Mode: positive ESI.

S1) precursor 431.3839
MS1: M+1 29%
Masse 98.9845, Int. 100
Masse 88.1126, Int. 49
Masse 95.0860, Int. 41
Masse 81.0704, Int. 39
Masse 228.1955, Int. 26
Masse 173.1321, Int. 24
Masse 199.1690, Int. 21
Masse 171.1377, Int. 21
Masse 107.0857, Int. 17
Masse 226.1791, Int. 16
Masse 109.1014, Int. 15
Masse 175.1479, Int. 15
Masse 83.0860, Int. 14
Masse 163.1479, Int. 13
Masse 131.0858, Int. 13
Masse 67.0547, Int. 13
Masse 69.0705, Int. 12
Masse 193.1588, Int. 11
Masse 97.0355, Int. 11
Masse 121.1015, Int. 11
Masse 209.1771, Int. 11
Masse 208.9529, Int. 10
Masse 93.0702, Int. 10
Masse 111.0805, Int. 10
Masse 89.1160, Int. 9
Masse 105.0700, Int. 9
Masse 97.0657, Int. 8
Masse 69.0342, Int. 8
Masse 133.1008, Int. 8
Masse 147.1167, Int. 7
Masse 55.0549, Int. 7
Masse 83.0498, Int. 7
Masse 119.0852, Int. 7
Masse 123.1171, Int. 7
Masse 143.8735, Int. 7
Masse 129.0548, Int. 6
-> Small ions: 131.0858 C10H11+, 129.0548 C6H9O3+, 123.1171 C9H15+, 121.1015 C9H13+, 111.0805 C7H11O+, 109.1014 C8H13+, 107.0857 C8H11+, 105.0700 C8H9+, 95.0860 C7H11+, 93.0702 C7H9+, 88.1126 C5H14N+, 83.0860 C6H11+, 83.0498 C5H7O+, 81.0704 C6H9+, 69.0705 C5H9+, 67.0547 C5H7+. Eluted at 654 s. Energy setting: 30.

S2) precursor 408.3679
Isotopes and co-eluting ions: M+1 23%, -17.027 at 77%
Masse 75.0446, Int. 100 [C3H7O2+]
Masse 57.0343, Int. 68 [C3H5O+]
Masse 57.0707, Int. 56 [C4H9+]
Masse 81.0190, Int. 52 [CH5O4+]
Masse 131.0702, Int. 48 [C6H11O3+]
Masse 71.0861, Int. 44 [C5H11+]
Masse 250.1771, Int. 44
Masse 149.0806, Int. 43 [C6H13O4+]
Masse 391.3407, Int. 33
Masse 85.1017, Int. 31 [C6H13+]
Masse 167.0909, Int. 24 [C6H15O5+]
Masse 133.0858, Int. 24
Masse 59.0499, Int. 19 [C3H7O+]
Masse 94.0266, Int. 17
Masse 87.0445, Int. 16 [C4H7O2+]
Masse 266.1727, Int. 16
Masse 221.1746, Int. 14 [C11H25O4+]
Masse 115.0757, Int. 14 [C6H11O2+]
Masse 93.0548, Int. 13 [C3H9O3+]
Masse 119.0704, Int. 10 [C5H11O3+]
Masse 101.0599, Int. 10 [C5H9O2+]
Masse 299.2931, Int. 9
Masse 89.0601, Int. 8
Masse 97.0349, Int. 8
Masse 206.1506, Int. 7
Masse 178.1201, Int. 6
Masse 77.0603, Int. 6 [C3H9O2+]
Masse 122.0579, Int. 6
Masse 108.0422, Int. 5
Masse 99.1170, Int. 5 [C7H15+]
Masse 164.1045, Int. 5
Masse 103.0757, Int. 5 [C5H11O2+]
Masse 236.1614, Int. 4
Masse 225.2568, Int. 4
Masse 150.0889, Int. 4
Masse 97.1014, Int. 4
-> [M+NH4]+ of C22H46O5; a weak lead is 3-(3-hexadecoxy-2-hydroxypropoxy)propane-1,2-diol, CCCCCCCCCCCCCCCCOCC(O)COCC(O)CO or something close to it. Likely class: Glycerolipids. (p = 0.52). Eluted at 656 s. Energy setting: 30.
Ranked candidates for C22H46O5 [M+NH4]+: 3-(3-hexadecoxy-2-hydroxypropoxy)propane-1,2-diol, CCCCCCCCCCCCCCCCOCC(O)COCC(O)CO, p=0.43 | CC(C)CCCC(C)CCCC(C)CCCOCC(O)COCC(O)CO, p=0.17 | something else, p=0.40

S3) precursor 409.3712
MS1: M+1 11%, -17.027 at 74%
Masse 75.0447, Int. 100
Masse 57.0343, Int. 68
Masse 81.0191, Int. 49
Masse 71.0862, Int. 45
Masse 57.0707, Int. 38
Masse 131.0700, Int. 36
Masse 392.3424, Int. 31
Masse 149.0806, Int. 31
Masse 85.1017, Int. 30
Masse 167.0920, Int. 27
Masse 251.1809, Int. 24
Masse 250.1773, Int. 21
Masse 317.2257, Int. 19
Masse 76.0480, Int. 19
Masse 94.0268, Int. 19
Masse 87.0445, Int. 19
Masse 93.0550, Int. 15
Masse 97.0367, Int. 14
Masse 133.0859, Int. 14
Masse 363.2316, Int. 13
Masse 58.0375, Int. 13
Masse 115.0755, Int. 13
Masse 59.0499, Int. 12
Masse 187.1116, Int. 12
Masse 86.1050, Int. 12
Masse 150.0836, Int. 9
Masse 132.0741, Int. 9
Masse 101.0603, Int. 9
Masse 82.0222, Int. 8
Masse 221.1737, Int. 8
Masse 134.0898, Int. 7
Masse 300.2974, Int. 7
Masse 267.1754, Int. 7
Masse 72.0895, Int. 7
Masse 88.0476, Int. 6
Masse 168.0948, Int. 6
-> [M+NH4]+ of C22H46O5; a weak lead is 3-(3-hexadecoxy-2-hydroxypropoxy)propane-1,2-diol, CCCCCCCCCCCCCCCCOCC(O)COCC(O)CO or something close to it. The selected precursor is its M+1 isotope peak. (p = 0.52). Eluted at 657 s. Energy setting: 30.

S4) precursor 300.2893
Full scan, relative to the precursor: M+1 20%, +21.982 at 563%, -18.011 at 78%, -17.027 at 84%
Masse 265.2520, Int. 100
Masse 247.2416, Int. 92
Masse 57.0707, Int. 85 [C4H9+]
Masse 71.0862, Int. 82 [C5H11+]
Masse 83.0861, Int. 58 [C6H11+]
Masse 85.1016, Int. 55 [C6H13+]
Masse 149.1321, Int. 54 [C11H17+]
Masse 95.0861, Int. 52 [C7H11+]
Masse 69.0705, Int. 51 [C5H9+]
Masse 97.1016, Int. 44 [C7H13+]
Masse 283.2630, Int. 37 [C18H35O2+ loss of NH3]
Masse 135.1169, Int. 37 [C10H15+]
Masse 153.1271, Int. 36 [C10H17O+]
Masse 109.1013, Int. 36 [C8H13+]
Masse 121.1011, Int. 33 [C9H13+]
Masse 81.0703, Int. 32 [C6H9+]
Masse 89.0603, Int. 29
Masse 167.1429, Int. 28
Masse 163.1475, Int. 28
Masse 97.0362, Int. 24
Masse 139.1115, Int. 24 [C9H15O+]
Masse 283.1745, Int. 24
Masse 125.0963, Int. 21 [C8H13O+]
Masse 67.0548, Int. 19 [C5H7+]
Masse 97.0650, Int. 18 [C6H9O+]
Masse 55.0550, Int. 17 [C4H7+]
Masse 181.1591, Int. 16
Masse 177.1632, Int. 16
Masse 133.0856, Int. 16
Masse 115.0568, Int. 16
Masse 115.0748, Int. 16 [C6H11O2+]
Masse 137.1326, Int. 15 [C10H17+]
Masse 123.1169, Int. 15 [C9H15+]
Masse 102.1280, Int. 14 [C6H16N+]
Masse 195.1752, Int. 14
Masse 143.1070, Int. 13 [C8H15O2+]
-> The ion is C18H38NO2+. (p = 1.00). Eluted at 665 s. Energy setting: 30.

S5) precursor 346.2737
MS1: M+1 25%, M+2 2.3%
Masse 72.0659, Int. 100
Masse 72.0613, Int. 97
Masse 97.0359, Int. 75
Masse 81.0703, Int. 64 [C6H9+]
Masse 91.0546, Int. 59 [C7H7+]
Masse 107.0857, Int. 48 [C8H11+]
Masse 67.0549, Int. 48 [C5H7+]
Masse 121.1010, Int. 43 [C9H13+]
Masse 69.0705, Int. 40 [C5H9+]
Masse 105.0702, Int. 40 [C8H9+]
Masse 117.0708, Int. 39 [C9H9+]
Masse 131.0855, Int. 38 [C10H11+]
Masse 95.0857, Int. 37 [C7H11+]
Masse 83.0861, Int. 34 [C6H11+]
Masse 119.0857, Int. 34 [C9H11+]
Masse 153.1253, Int. 34
Masse 102.1278, Int. 33 [C6H16N+]
Masse 135.1167, Int. 31 [C10H15+]
Masse 86.8987, Int. 30
Masse 62.9605, Int. 26
-> Best ion formula, uncertain: C22H36NO2+. (p = 0.53). Eluted at 667 s. Energy setting: 30.

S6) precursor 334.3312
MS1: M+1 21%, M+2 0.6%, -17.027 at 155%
Masse 93.0551, Int. 100 [C3H9O3+]
Masse 75.0447, Int. 86 [C3H7O2+]
Masse 57.0343, Int. 68 [C3H5O+]
Masse 71.0862, Int. 43 [C5H11+]
Masse 57.0707, Int. 41 [C4H9+]
Masse 85.1017, Int. 32 [C6H13+]
Masse 317.3050, Int. 8 [C19H41O3+ loss of NH3]
Masse 99.1172, Int. 3
Masse 71.9710, Int. 3
Masse 97.1017, Int. 2
Masse 83.0860, Int. 2
Masse 113.1328, Int. 2
Masse 111.1172, Int. 1
Masse 71.9667, Int. 1
Masse 97.0345, Int. 1
Masse 89.0602, Int. 1
Masse 59.0501, Int. 1
Masse 299.2942, Int. 1
Masse 69.0705, Int. 1
Masse 141.1636, Int. 1
-> A weak lead: MG O-16:0, C19H40O3, [M+NH4]+. (p = 0.60). Eluted at 668 s. Energy setting: 30.

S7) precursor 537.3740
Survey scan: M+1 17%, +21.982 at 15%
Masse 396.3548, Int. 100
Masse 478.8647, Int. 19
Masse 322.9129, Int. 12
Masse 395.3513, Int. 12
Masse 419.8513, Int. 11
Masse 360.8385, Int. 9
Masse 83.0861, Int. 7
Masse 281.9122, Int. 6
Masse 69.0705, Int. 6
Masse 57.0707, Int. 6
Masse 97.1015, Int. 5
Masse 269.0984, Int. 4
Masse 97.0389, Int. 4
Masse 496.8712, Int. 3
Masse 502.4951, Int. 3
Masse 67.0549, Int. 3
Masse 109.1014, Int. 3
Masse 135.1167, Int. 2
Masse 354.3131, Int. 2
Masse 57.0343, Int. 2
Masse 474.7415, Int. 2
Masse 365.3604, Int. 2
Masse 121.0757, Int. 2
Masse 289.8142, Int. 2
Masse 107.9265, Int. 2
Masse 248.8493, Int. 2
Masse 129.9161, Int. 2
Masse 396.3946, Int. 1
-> The ion is C27H55NO7P+. The selected precursor is its M+1 isotope peak. Eluted at 675 s. Energy setting: 30.

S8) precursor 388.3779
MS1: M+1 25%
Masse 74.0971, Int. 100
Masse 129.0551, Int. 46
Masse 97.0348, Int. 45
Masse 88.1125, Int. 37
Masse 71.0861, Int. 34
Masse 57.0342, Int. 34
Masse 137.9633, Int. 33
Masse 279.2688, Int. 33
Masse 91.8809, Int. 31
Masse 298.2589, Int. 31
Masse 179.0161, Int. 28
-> Best ion formula, uncertain: C23H50NO3+. Eluted at 681 s. Energy setting: 30.

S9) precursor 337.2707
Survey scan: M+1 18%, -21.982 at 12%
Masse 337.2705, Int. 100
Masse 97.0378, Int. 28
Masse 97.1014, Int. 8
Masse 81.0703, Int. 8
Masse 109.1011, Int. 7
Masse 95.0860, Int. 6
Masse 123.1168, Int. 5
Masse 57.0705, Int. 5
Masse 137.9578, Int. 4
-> Small ions: 123.1168 C9H15+, 109.1011 C8H13+, 97.1014 C7H13+, 95.0860 C7H11+, 81.0703 C6H9+, 57.0705 C4H9+. Eluted at 688 s. Energy setting: 30.

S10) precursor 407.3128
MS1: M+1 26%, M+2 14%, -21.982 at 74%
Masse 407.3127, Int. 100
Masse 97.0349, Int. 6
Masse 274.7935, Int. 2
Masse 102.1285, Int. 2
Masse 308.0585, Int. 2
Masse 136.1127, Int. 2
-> The ion is C23H44NaO4+. Another ion of the same compound would help confirm this. Eluted at 695 s. Energy setting: 30.

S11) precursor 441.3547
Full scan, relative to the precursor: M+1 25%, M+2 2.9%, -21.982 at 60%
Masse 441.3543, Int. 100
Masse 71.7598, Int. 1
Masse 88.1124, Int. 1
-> The ion is C24H50NaO5+. Another ion of the same compound would help confirm this. Eluted at 697 s. Energy setting: 30.

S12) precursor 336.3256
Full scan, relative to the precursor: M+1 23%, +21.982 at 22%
Masse 319.2991, Int. 100
Masse 95.0860, Int. 82 [C7H11+]
Masse 336.3275, Int. 70 [C22H42NO+ (precursor)]
Masse 81.0704, Int. 65 [C6H9+]
Masse 109.1014, Int. 63 [C8H13+]
Masse 97.1015, Int. 49 [C7H13+]
Masse 83.0862, Int. 48 [C6H11+]
Masse 69.0705, Int. 45 [C5H9+]
Masse 301.2887, Int. 32
Masse 123.1172, Int. 32 [C9H15+]
Masse 121.1012, Int. 29 [C9H13+]
Masse 67.0548, Int. 27 [C5H7+]
Masse 135.1167, Int. 24 [C10H15+]
Masse 71.0861, Int. 22 [C5H11+]
Masse 57.0706, Int. 20 [C4H9+]
Masse 97.0376, Int. 19
Masse 55.0550, Int. 18 [C4H7+]
Masse 137.1319, Int. 16 [C10H17+]
Masse 111.1168, Int. 16 [C8H15+]
Masse 175.1474, Int. 15
Masse 133.1008, Int. 15 [C10H13+]
Masse 100.0762, Int. 14 [C5H10NO+]
Masse 88.1124, Int. 13 [C5H14N+]
Masse 128.1071, Int. 12 [C7H14NO+]
Masse 163.1479, Int. 12 [C12H19+]
Masse 97.0649, Int. 12 [C6H9O+]
Masse 107.0858, Int. 11 [C8H11+]
Masse 85.1015, Int. 11 [C6H13+]
Masse 114.0917, Int. 10 [C6H12NO+]
Masse 151.1479, Int. 9 [C11H19+]
Masse 125.0963, Int. 9 [C8H13O+]
Masse 198.1855, Int. 9 [C12H24NO+]
Masse 147.1166, Int. 8 [C11H15+]
Masse 149.1325, Int. 8 [C11H17+]
Masse 299.7605, Int. 8
Masse 219.2094, Int. 8
-> The ion is C22H42NO+. (p = 0.99). Eluted at 700 s. Energy setting: 30.

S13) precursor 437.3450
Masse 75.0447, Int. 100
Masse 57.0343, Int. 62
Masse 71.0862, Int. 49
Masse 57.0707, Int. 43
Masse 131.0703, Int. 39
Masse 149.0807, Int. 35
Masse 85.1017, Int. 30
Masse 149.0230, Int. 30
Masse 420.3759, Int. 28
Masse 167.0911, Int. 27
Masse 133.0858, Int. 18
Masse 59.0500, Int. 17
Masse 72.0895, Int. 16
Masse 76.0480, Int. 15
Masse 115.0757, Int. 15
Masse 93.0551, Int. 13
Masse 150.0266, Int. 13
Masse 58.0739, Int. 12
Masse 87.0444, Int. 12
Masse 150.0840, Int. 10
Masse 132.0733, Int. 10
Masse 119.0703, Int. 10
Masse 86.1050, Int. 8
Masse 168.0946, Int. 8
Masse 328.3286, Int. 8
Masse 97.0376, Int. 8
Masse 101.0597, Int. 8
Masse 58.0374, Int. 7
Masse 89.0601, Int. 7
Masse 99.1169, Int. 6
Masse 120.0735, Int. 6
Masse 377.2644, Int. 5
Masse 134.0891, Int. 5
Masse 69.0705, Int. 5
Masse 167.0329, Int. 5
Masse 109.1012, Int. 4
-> Best ion formula, uncertain: C26H46NO4+. The selected precursor is its M+1 isotope peak. (p = 0.82) The spectrum may be mixed. Eluted at 706 s. Energy setting: 30.

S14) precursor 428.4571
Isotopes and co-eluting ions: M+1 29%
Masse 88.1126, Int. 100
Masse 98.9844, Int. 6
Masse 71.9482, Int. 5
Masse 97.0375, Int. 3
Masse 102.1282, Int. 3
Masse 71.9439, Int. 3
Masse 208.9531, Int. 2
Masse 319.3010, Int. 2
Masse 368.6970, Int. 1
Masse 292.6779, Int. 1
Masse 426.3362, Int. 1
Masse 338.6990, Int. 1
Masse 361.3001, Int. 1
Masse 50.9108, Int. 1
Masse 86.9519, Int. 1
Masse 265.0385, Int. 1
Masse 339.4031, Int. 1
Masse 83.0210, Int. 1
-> Ranked ion formulas (unconfirmed): C26H58N3O+, score 0.19. Small ions: 88.1126 C5H14N+. Eluted at 717 s. Energy setting: 30.

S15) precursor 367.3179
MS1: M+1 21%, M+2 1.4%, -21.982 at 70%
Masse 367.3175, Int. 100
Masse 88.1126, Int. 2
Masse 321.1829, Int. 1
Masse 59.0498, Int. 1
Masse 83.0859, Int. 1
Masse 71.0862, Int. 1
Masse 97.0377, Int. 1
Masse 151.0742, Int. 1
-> The ion is C21H44NaO3+. Another ion of the same compound would help confirm this. Eluted at 717 s. Energy setting: 30.

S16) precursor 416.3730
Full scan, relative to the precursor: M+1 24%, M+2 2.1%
Masse 72.0407, Int. 100
Masse 74.0970, Int. 62
Masse 102.1280, Int. 50
Masse 88.1124, Int. 36
Masse 97.0387, Int. 35
Masse 57.0342, Int. 23 [C3H5O+]
Masse 57.0706, Int. 22 [C4H9+]
Masse 398.3401, Int. 21
Masse 85.1019, Int. 20 [C6H13+]
Masse 71.0864, Int. 20 [C5H11+]
Masse 381.3333, Int. 18
Masse 306.0669, Int. 17
Masse 248.9845, Int. 16
Masse 130.9235, Int. 15
Masse 111.0447, Int. 15 [C6H7O2+]
-> Best ion formula, uncertain: C24H50NO4+. (p = 0.71). Eluted at 718 s. Energy setting: 30.

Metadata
Sample origin: Mus musculus
Acquired on: Thermo Q Exactive Plus Orbitrap
Run details: material: Neuro2A cells; time: 48 hours after transfection; strain: N2A Piezo1 knockout cell line; method: positive ionization, reversed phase lipidomics; chromatography: Reversed phase; Agilent InfinityLab Poroshell 120 EC-C18 (100 x 3mm,2.7um)
Data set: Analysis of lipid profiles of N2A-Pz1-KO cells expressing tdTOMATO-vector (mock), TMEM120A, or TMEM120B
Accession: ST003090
